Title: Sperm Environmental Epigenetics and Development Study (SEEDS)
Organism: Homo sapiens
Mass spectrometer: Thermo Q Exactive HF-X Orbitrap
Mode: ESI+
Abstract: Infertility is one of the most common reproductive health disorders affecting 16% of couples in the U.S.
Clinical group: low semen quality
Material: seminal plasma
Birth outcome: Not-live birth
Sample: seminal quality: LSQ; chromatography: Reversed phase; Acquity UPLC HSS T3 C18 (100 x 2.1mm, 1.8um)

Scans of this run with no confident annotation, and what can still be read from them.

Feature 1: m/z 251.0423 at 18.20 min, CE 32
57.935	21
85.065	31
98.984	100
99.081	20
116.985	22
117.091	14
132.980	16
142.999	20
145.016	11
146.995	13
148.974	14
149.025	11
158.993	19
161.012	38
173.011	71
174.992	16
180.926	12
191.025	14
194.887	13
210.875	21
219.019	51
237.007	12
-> Low-mass fragments fit 99.081 C6H11O+, 85.065 C5H9O+. The spectrum may be mixed.

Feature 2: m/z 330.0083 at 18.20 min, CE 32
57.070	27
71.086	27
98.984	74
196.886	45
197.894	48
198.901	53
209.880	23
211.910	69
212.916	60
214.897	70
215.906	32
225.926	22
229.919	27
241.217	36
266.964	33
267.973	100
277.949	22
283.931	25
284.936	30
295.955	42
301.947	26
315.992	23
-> Reads as inorganic or metal-containing ion.

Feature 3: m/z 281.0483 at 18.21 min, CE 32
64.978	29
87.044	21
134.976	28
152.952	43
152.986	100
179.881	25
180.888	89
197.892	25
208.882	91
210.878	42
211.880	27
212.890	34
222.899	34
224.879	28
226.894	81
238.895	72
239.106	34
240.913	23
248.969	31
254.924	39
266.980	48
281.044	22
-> Reads as inorganic or metal-containing ion.

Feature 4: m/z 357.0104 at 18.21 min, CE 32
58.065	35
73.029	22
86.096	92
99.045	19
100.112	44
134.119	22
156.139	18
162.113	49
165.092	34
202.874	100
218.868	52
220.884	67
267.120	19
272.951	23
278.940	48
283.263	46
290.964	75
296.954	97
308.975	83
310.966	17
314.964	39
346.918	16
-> Reads as inorganic or metal-containing ion.

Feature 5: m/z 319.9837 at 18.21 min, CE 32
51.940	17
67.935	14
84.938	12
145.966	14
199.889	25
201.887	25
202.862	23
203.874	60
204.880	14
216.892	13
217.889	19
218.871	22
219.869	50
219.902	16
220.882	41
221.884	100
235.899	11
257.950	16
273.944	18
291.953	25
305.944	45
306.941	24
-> Reads as inorganic or metal-containing ion.

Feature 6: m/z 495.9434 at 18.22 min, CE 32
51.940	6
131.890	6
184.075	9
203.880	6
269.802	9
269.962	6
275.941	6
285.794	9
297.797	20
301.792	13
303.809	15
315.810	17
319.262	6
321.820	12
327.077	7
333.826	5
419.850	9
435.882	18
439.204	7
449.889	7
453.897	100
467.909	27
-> Reads as inorganic or metal-containing ion.

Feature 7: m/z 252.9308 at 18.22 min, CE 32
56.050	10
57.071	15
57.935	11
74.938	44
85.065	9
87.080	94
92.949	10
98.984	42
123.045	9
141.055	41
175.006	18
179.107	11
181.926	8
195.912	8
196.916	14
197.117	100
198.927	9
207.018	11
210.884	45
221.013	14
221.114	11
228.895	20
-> Losses from the precursor: C3H6 to 210.884. The spectrum may be mixed.

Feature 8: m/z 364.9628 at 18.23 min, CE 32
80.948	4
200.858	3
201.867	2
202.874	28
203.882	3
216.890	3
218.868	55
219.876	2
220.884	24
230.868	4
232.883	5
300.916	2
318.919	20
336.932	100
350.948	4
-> Reads as inorganic or metal-containing ion.

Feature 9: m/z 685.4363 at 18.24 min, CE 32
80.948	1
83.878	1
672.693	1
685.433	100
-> Composition C42H63NaO4P+; not identified further. Another ion of the same compound would help confirm this.

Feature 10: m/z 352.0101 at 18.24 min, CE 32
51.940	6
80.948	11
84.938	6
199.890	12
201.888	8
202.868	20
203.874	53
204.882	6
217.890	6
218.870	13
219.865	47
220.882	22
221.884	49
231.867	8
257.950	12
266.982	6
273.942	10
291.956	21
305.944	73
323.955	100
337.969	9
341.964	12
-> Reads as inorganic or metal-containing ion. The spectrum may be mixed.

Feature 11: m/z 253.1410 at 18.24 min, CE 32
57.070	11	C4H9+ (loss of C8H13NaO4)
57.935	6
74.937	30
75.936	5
87.081	61	C5H11O+ (loss of C7H11NaO3)
90.977	5
92.948	6
98.984	27
141.054	22	C7H9O3+ (loss of C5H13NaO)
175.005	9
179.106	10	C11H15O2+ (loss of CH7NaO2)
194.883	5
196.916	6
197.117	59	C11H17O3+ (loss of CH5NaO)
197.922	5
207.020	5
210.884	28
211.883	12
221.011	8
221.116	7
228.896	10
253.142	100	precursor
-> Tentative composition C12H22NaO4+. The call may need more than this one scan. The spectrum may be mixed.

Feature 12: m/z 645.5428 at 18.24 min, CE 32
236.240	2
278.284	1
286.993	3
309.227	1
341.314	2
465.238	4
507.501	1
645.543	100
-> Composition C39H74NaO5+; not identified further. A better scan would help confirm this.

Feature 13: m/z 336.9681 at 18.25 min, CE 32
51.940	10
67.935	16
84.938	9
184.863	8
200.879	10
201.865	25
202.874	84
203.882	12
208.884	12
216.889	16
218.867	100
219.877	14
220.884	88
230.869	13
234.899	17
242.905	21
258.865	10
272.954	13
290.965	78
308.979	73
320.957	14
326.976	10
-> Reads as inorganic or metal-containing ion. The spectrum may be mixed.

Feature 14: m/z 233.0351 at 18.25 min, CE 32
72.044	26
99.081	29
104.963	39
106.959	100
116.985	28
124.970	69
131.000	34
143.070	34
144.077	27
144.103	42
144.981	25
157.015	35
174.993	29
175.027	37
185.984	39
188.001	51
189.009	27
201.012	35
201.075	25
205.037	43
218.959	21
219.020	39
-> No confident match or formula. The spectrum may be mixed.

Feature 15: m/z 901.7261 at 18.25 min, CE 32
67.055	6	C5H7+
69.070	2	C5H9+
79.054	3	C6H7+
81.070	10	C6H9+
83.086	2	C6H11+
91.055	2	C7H7+
93.070	3	C7H9+
95.086	7	C7H11+
105.070	2	C8H9+
107.086	2	C8H11+
109.101	5	C8H13+
119.086	2	C9H11+
121.101	2	C9H13+
123.117	2	C9H15+
133.101	1	C10H13+
135.117	2	C10H15+
263.238	2	C18H31O+
303.225	1
599.503	9
619.465	2
621.485	19	C39H66NaO4+
901.725	100	precursor
-> Tentative composition C57H98NaO6+.

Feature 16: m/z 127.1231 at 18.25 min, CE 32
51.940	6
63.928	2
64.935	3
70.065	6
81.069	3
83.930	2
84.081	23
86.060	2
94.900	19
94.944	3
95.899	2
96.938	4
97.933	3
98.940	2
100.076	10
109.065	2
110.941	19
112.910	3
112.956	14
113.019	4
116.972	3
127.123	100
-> Composition C7H15N2+; not identified further. Another ion of the same compound would help confirm this. The spectrum may be mixed.

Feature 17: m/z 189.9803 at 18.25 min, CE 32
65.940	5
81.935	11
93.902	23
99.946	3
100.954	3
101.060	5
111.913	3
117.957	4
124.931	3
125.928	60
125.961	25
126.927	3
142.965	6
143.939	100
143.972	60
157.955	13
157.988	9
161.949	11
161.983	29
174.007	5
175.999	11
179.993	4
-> Reads as inorganic or metal-containing ion.

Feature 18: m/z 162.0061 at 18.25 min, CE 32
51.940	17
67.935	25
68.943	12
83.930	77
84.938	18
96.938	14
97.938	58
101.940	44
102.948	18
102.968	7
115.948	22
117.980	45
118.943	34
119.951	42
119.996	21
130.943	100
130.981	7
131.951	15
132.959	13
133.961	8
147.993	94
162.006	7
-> Reads as inorganic or metal-containing ion. The spectrum may be mixed.

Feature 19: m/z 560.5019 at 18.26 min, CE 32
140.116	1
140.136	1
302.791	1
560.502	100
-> Composition C34H67NNaO3+; not identified further. Another ion of the same compound would help confirm this.

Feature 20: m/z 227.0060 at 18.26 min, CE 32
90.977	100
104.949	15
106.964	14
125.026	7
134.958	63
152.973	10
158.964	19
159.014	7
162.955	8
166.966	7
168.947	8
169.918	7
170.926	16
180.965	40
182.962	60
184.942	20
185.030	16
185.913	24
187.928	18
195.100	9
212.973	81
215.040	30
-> Reads as inorganic or metal-containing ion. The spectrum may be mixed.

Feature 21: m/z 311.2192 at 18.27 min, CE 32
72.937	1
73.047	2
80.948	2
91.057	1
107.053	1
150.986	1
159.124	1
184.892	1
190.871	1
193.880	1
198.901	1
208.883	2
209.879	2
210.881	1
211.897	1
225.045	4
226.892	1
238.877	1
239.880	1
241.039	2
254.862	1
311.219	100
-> Likely magnesium adduct ion: MgC18H32ONa+. A better scan would help confirm this.

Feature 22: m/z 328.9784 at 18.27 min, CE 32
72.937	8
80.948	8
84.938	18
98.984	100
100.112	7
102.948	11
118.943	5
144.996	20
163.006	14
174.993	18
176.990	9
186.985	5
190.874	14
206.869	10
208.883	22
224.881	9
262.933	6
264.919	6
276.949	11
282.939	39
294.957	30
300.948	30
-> Reads as inorganic or metal-containing ion.
